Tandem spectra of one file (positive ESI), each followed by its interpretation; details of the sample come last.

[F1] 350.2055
81.070 [12] "C6H9+"
84.081 [8] "C5H10N+"
99.044 [12] "C5H7O2+"
102.091 [9] "C5H12NO+"
115.039 [11] "C5H7O3+"
123.116 [37] "C9H15+"
143.094 [43]
145.049 [53] "C6H9O4+"
153.054 [12]
156.101 [7] "C8H14NO2+"
159.064 [23]
181.050 [6] "C9H9O4+"
202.106 [100] "C9H16NO4+"
203.110 [9]
216.122 [43] "C10H18NO4+"
217.125 [6]
228.123 [5] "C11H18NO4+"
245.150 [6] "C11H21N2O4+"
250.153 [7] "C13H20N3O2+"
261.100 [4]
293.136 [5]
324.214 [5]
Best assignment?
Ion formula probably C18H28N3O4+. The call may need more than this one scan. (p = 0.65). RT = 3.2 min

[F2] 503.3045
87.043 [8] "C4H7O2+"
89.060 [89] "C4H9O2+ from *CCOCCO"
133.085 [100] "C6H13O3+ from *CCOCCOCCO"
134.090 [12]
167.069 [7] "C9H11O3+"
177.113 [28] "C8H17O4+ from *CCOCCOCCOCCO"
181.048 [8] "C9H9O4+"
247.088 [17]
251.124 [18]
259.084 [8] "C11H15O7+"
261.104 [10]
265.108 [12] "C14H17O5+"
265.140 [26]
267.153 [9]
271.129 [7]
275.083 [27]
277.102 [12]
279.116 [8]
283.151 [10]
291.118 [9]
293.094 [10]
501.235 [8]
Best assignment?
[M+H]+ of C22H46O12, probably undecaethylene glycol, OCCOCCOCCOCCOCCOCCOCCOCCOCCOCCOCCO. (p = 0.83). RT = 3.2 min.
Possible structures for C22H46O12 [M+H]+ (probability): undecaethylene glycol, OCCOCCOCCOCCOCCOCCOCCOCCOCCOCCOCCO, p=0.83; something else, p=0.17

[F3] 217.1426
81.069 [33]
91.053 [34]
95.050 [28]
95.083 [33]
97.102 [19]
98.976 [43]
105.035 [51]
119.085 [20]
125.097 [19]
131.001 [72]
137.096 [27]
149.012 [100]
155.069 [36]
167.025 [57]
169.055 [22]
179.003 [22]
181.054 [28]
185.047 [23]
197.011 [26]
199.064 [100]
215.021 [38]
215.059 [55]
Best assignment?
Ion formula probably C11H21O4+. Much of the strong signal is not assigned to this ion. RT = 3.1 min

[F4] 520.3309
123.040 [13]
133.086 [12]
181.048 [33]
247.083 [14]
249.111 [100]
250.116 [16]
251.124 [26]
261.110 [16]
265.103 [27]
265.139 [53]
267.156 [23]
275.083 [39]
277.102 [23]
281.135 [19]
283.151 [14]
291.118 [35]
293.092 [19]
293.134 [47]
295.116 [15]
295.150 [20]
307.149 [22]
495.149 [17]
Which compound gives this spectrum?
The ion is C22H50NO12+. Another ion of the same compound would help confirm this. RT = 3.3 min

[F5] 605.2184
167.069 [2]
181.049 [2]
187.075 [1]
219.101 [1]
249.111 [16]
250.115 [4]
251.121 [1]
291.119 [6]
320.100 [2]
323.145 [1]
337.105 [2] "C18H18NaO5+"
365.137 [2] "C20H22NaO5+"
445.183 [2]
477.142 [2]
495.152 [6]
496.156 [1]
521.184 [2]
521.687 [1]
590.192 [2]
602.212 [2]
602.712 [2]
605.219 [100] "C28H38NaO13+ (precursor)"
Best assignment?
Tentatively COc1cc(C2c3c(cc(OC)c(OC)c3O)CC(CO)C2COC2OC(CO)C(O)C(O)C2O)cc(OC)c1O or a related isomer (C28H38O13, [M+Na]+). (p = 0.52). RT = 3.1 min.
Possible structures for C28H38O13 [M+Na]+ (probability): Lyoniresinol 9'-glucoside, COc1cc(C2c3c(cc(OC)c(O)c3OC)CC(CO)C2COC2OC(CO)C(O)C(O)C2O)cc(OC)c1O, p=0.30; Lyoniresinol 9-glucoside, COc1cc(C2c3c(cc(OC)c(O)c3OC)CC(COC3OC(CO)C(O)C(O)C3O)C2CO)cc(OC)c1O, p=0.13; COc1cc(C2c3c(cc(OC)c(OC)c3O)CC(CO)C2COC2OC(CO)C(O)C(O)C2O)cc(OC)c1O, p=0.08; COc1cc(C2c3cc(OC)c(OC4OC(CO)C(O)C(O)C4O)c(OC)c3CC(CO)C2CO)cc(OC)c1O, p=0.08; something else, p=0.41

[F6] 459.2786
87.044 [9] "C4H7O2+"
89.060 [89] "C4H9O2+ from *CCOCCO"
90.063 [4]
133.086 [100] "C6H13O3+ from *CCOCCOCCO"
134.089 [8]
167.070 [11] "C9H11O3+"
177.008 [4]
177.111 [27] "C8H17O4+ from *CCOCCOCCOCCO"
181.048 [8] "C9H9O4+"
187.076 [4]
189.073 [4]
215.058 [4]
219.100 [5] "C13H15O3+"
221.137 [4]
246.134 [13]
247.138 [3]
249.112 [32] "C14H17O4+"
251.121 [3]
265.140 [6]
320.104 [8]
329.103 [4]
457.230 [6]
Which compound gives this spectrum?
[M+H]+ of C20H42O11, probably decaethylene glycol, OCCOCCOCCOCCOCCOCCOCCOCCOCCOCCO. Class: Organooxygen compounds. (p = 0.83). RT = 3.1 min.
Possible structures for C20H42O11 [M+H]+ (probability): decaethylene glycol, OCCOCCOCCOCCOCCOCCOCCOCCOCCOCCO, p=0.83; something else, p=0.17

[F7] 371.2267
87.045 [7] "C4H7O2+"
89.060 [100] "C4H9O2+"
99.042 [4]
105.035 [4]
133.086 [62] "C6H13O3+"
149.061 [7] "C9H9O2+"
177.111 [14] "C8H17O4+"
181.050 [4] "C9H9O4+"
193.085 [4]
205.093 [7]
215.063 [3]
231.054 [4]
235.075 [4]
243.081 [6]
244.081 [4]
283.086 [3]
285.057 [4]
287.075 [4]
295.043 [6]
351.173 [7]
354.887 [3]
369.188 [31]
Annotation?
Tentatively Octaethylene glycol, OCCOCCOCCOCCOCCOCCOCCOCCO (C16H34O9, [M+H]+). This scan alone may not settle the call. (p = 0.64). RT = 2.8 min.
Possible structures for C16H34O9 [M+H]+ (probability): Octaethylene glycol, OCCOCCOCCOCCOCCOCCOCCOCCO, p=0.64; something else, p=0.36

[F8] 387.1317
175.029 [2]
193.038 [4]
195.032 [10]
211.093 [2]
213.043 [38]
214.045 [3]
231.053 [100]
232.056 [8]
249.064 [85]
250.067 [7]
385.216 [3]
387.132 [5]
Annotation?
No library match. Tentative formulas, best first: C18H19N4O6+ 0.08. RT = 3.0 min

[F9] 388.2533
89.060 [100] "C4H9O2+ from *CCOCCO"
90.062 [5]
133.085 [97] "C6H13O3+ from *CCOCCOCCO"
134.090 [6]
137.096 [8] "C9H13O+"
177.112 [32] "C8H17O4+ from *CCOCCOCCOCCO"
178.116 [3]
205.091 [7]
221.138 [3]
265.163 [2]
283.174 [3]
327.201 [4] "C14H31O8+ from *OCCOCCOCCOCCOCCOCCOCCO"
371.226 [14] "C16H35O9+ (loss of NH3)"
Which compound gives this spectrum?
[M+NH4]+ of C16H34O9, probably Octaethylene glycol, OCCOCCOCCOCCOCCOCCOCCOCCO. Class: Organooxygen compounds. (p = 0.88). RT = 2.8 min.
Possible structures for C16H34O9 [M+NH4]+ (probability): Octaethylene glycol, OCCOCCOCCOCCOCCOCCOCCOCCO, p=0.88; something else, p=0.12

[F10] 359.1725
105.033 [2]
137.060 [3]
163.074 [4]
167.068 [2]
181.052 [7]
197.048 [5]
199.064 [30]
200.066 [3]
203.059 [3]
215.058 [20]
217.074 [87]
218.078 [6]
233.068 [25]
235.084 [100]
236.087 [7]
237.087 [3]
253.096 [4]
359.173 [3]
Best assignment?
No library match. Tentative formulas, best first: C18H23N4O4+ 0.25. RT = 3.1 min

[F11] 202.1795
71.088 [4]
81.071 [5] "C6H9+"
91.057 [5]
93.068 [4]
95.049 [4] "C6H7O+"
95.085 [5] "C7H11+"
97.065 [4] "C6H9O+"
109.102 [5] "C8H13+ (loss of C3H11NO2)"
117.039 [5]
119.085 [7]
127.007 [5]
140.958 [7]
143.106 [100] "C8H15O2+ (loss of C3H9N)"
144.109 [8]
147.079 [5]
157.017 [5]
169.053 [6]
174.983 [6]
176.979 [22]
193.039 [8]
194.989 [14]
199.064 [12]
Identity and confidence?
Ion formula probably C11H24NO2+. (p = 0.64). RT = 3.1 min

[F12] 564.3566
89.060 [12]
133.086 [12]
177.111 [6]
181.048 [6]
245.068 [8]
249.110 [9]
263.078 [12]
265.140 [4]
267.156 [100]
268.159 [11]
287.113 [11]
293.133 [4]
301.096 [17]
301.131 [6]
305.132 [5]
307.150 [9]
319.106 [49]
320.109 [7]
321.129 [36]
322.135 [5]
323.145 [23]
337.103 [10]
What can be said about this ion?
Ion formula probably C24H54NO13+. Much of the strong signal is not assigned to this ion. RT = 3.3 min

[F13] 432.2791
87.044 [4] "C4H7O2+"
89.060 [88] "C4H9O2+ from *CCOCCO"
131.070 [3]
133.085 [100] "C6H13O3+ from *CCOCCOCCO"
134.089 [8]
151.040 [3]
175.097 [3]
177.112 [33] "C8H17O4+ from *CCOCCOCCOCCO"
178.113 [3]
181.049 [3]
213.042 [6]
221.138 [6] "C10H21O5+ from *CCOCCOCCOCCOCCO"
231.053 [12]
243.052 [4]
249.064 [20]
257.069 [3]
261.066 [4]
261.108 [4]
275.079 [6]
305.091 [3]
371.229 [3]
415.253 [14] "C18H39O10+ (loss of NH3)"
What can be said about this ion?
[M+NH4]+ of C18H38O10, probably Nonaethylene glycol, OCCOCCOCCOCCOCCOCCOCCOCCOCCO. Class: Organooxygen compounds. (p = 0.84). RT = 3.0 min.
Possible structures for C18H38O10 [M+NH4]+ (probability): Nonaethylene glycol, OCCOCCOCCOCCOCCOCCOCCOCCOCCO, p=0.84; something else, p=0.16

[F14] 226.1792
70.066 [22] "C4H8N+"
81.070 [11] "C6H9+"
87.044 [18] "C4H7O2+"
93.070 [9] "C7H9+"
95.083 [13]
98.060 [100] "C5H8NO+"
105.043 [11]
105.070 [20] "C8H9+"
107.085 [9] "C8H11+"
109.064 [9] "C7H9O+"
116.072 [29] "C5H10NO2+"
121.028 [30]
121.064 [9] "C8H9O+"
123.080 [18] "C8H11O+"
133.101 [21] "C10H13+ (loss of C3H11NO2)"
149.095 [15] "C10H13O+ (loss of C3H11NO)"
151.109 [14]
156.974 [12]
165.055 [9]
174.985 [34]
184.969 [35]
226.178 [28]
What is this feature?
Ion C13H24NO2+, likely [M+H]+ of C13H23NO2; structure open. (p = 0.73). RT = 3.2 min

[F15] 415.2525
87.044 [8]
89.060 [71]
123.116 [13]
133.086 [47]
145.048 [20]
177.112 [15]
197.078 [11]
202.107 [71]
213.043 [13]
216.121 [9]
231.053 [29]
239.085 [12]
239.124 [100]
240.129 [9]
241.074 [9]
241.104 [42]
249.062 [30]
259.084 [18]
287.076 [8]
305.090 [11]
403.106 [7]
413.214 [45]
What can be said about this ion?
The ion is C18H39O10+. Much of the strong signal is not assigned to this ion. RT = 3.0 min

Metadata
Mass spectrometer: impact
Method: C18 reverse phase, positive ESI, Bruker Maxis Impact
Run type: blank
Title: SEED Grants - - Fecal
